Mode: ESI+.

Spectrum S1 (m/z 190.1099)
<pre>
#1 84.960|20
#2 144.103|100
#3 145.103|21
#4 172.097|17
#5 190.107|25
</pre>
Best ion formula, uncertain: C8H16NO4+. Class: Carboxylic acids and derivatives. (p = 0.89). RT 120 s.
Fragment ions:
- 144.103 C7H14NO2+ loss of CH2O2
- 172.097 C8H14NO3+ loss of H2O
- 190.107 precursor

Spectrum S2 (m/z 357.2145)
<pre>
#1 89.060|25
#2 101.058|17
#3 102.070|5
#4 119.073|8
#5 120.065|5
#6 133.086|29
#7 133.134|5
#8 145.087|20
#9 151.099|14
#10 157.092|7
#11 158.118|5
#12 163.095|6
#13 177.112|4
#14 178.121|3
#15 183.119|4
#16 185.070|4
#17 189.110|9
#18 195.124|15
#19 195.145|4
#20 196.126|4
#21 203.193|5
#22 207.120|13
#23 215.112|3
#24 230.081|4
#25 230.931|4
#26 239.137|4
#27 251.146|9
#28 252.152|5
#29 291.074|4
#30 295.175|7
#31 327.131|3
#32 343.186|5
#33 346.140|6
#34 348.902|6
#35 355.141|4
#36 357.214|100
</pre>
Best ion formula, uncertain: C15H33O9+. A better scan would help confirm this. RT 130 s.

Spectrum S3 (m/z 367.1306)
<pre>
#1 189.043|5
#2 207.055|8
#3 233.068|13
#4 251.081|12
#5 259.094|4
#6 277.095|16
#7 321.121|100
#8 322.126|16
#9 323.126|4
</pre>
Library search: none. Candidate ion formulas, none certain: C18H18F3N2O3+ (95% of fragment height). RT 123 s.

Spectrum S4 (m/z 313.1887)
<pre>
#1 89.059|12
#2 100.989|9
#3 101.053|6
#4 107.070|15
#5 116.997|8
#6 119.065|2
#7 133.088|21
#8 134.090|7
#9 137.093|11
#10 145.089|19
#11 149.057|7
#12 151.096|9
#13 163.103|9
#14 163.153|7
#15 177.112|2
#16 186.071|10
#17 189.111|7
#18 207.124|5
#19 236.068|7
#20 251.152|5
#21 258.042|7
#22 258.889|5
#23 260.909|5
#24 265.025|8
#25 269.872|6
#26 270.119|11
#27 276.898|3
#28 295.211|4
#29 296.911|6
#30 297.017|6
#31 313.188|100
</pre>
Best ion formula, uncertain: C13H29O8+. A better scan would help confirm this. RT 114 s.

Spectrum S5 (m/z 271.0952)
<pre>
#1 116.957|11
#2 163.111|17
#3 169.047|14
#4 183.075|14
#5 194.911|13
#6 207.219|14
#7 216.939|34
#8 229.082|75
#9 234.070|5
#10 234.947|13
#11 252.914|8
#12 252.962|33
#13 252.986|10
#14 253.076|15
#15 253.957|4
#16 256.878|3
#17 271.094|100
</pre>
Best ion formula, uncertain: C11H15N2O6+. A better scan would help confirm this. RT 118 s.

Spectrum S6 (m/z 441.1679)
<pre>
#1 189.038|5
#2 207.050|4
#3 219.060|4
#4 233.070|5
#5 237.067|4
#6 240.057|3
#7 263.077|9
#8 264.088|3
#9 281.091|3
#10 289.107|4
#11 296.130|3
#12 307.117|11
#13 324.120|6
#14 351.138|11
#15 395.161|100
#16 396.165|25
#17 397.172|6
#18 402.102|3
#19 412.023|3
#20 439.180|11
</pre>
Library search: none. Candidate ion formulas, none certain: C23H25N2O7+ (88% of fragment height); C20H29N2O7S+ (88% of fragment height). Losses from the precursor: CH2O2 to 395.161. RT 133 s.

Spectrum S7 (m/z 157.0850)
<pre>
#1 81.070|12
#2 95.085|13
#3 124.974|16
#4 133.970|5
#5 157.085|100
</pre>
Best ion formula, uncertain: C8H13O3+. A better scan would help confirm this. (p = 0.71). RT 119 s.
Fragment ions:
- 81.070 C6H9+ loss of C2H4O3
- 95.085 C7H11+ loss of CH2O3
- 157.085 precursor
Possible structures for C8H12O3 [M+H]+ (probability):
- 0.12 1,2-dioxaspiro[4.5]decan-8-one, O=C1CCC2(CCOO2)CC1
- 0.03 1,2-dioxaspiro[4.5]decan-7-one, O=C1CCCC2(CCOO2)C1
- 0.85 not listed

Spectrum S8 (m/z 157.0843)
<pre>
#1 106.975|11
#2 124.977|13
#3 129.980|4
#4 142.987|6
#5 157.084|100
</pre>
Best ion formula, uncertain: C6H14NaO3+. A better scan would help confirm this. RT 118 s.

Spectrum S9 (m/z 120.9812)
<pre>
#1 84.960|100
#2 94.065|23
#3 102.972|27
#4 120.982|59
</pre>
Reads as inorganic or metal-containing ion. A better scan would help confirm this. (p = 0.76). RT 119 s.

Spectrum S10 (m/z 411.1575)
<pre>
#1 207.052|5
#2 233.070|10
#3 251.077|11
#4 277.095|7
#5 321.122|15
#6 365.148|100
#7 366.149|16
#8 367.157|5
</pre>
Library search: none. Candidate ion formulas, none certain: C22H23N2O6+ (94% of fragment height). The first would be C22H22N2O6 as [M+H]+. Under C22H23N2O6+: main product ions: 365.148 C21H21N2O4+, 321.122 C19H17N2O3+, 233.070 C15H9N2O+. RT 136 s.

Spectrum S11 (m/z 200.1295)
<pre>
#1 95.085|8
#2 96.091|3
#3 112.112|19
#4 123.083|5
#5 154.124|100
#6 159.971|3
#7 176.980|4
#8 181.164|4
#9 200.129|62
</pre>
C10H18NO3+; most likely C10H17NO3 as [M+H]+. No structure assigned. Class: Carboxylic acids and derivatives. A better scan would help confirm this. (p = 0.91). RT 122 s.
Fragment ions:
- 95.085 C7H11+
- 112.112 C7H14N+ loss of C3H4O3
- 154.124 C9H16NO+ loss of CH2O2
- 200.129 precursor
Possible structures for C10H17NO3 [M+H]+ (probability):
- 0.25 4-(acetamidomethyl)cyclohexane-1-carboxylic acid, CC(=O)NCC1CCC(C(=O)O)CC1
- 0.06 1-acetamido-4-methylcyclohexane-1-carboxylic acid, CC(=O)NC1(C(=O)O)CCC(C)CC1
- 0.05 2-acetamido-2-cyclohexylacetic acid, CC(=O)NC(C(=O)O)C1CCCCC1
- 0.64 not listed

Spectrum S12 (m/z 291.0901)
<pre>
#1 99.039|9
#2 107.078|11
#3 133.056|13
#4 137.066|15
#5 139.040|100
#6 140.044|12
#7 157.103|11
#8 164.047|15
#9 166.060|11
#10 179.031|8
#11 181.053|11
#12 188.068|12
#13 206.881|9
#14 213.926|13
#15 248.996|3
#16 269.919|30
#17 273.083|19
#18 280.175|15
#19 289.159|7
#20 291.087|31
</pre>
Composition C15H15O6+; not identified further. A better scan would help confirm this. RT 116 s.

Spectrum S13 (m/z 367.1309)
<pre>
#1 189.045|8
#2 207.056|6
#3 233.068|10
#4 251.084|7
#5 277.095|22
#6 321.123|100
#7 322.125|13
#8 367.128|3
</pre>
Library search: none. Candidate ion formulas, none certain: C18H18F3N2O3+ (93% of fragment height). Losses from the precursor: CH2O2 to 321.123. RT 126 s.

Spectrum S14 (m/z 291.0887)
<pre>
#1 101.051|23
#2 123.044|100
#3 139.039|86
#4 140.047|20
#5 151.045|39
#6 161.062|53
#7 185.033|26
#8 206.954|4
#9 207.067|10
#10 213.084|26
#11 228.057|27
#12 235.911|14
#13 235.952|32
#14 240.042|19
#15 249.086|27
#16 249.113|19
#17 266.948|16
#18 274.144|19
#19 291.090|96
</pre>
C15H15O6+; most likely C15H14O6 as [M+H]+. No structure assigned. Class: Flavonoids. (p = 0.82). RT 120 s.
Fragment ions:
- 123.044 C7H7O2+
- 139.039 C7H7O3+
- 161.062 C10H9O2+
- 207.067 C11H11O4+ loss of C4H4O2
- 291.090 precursor
Possible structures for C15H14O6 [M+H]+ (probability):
- 0.17 epicatechin, Oc1cc(O)c2c(c1)OC(c1ccc(O)c(O)c1)C(O)C2
- 0.04 3`,4,4`,5,7-Pentahydroxyflavan, Oc1cc(O)c2c(c1)OC(c1ccc(O)c(O)c1)CC2O
- 0.79 not listed

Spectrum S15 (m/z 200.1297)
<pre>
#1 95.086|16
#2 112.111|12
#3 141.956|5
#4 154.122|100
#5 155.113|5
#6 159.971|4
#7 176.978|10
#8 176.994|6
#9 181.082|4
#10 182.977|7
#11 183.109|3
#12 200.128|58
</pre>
C10H18NO3+; most likely C10H17NO3 as [M+H]+. No structure assigned. Class: Carboxylic acids and derivatives. A better scan would help confirm this. (p = 0.87). RT 121 s.
Fragment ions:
- 95.086 C7H11+
- 112.111 C7H14N+ loss of C3H4O3
- 154.122 C9H16NO+ loss of CH2O2
- 200.128 precursor
Possible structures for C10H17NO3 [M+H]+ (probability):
- 0.18 1-acetamido-4-methylcyclohexane-1-carboxylic acid, CC(=O)NC1(C(=O)O)CCC(C)CC1
- 0.82 not listed

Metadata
Organism or sample type: Homo sapiens
Instrument: maXis
Study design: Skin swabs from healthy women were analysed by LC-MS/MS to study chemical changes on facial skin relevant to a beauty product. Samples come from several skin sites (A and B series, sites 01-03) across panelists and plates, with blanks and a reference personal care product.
Extract: ethanol-water 1:1
Clinical group: healthy
Material: facial skin swab
Method: C18 reverse phase, ESI positive, maXis
Dataset: Shiseido skin samples
Repository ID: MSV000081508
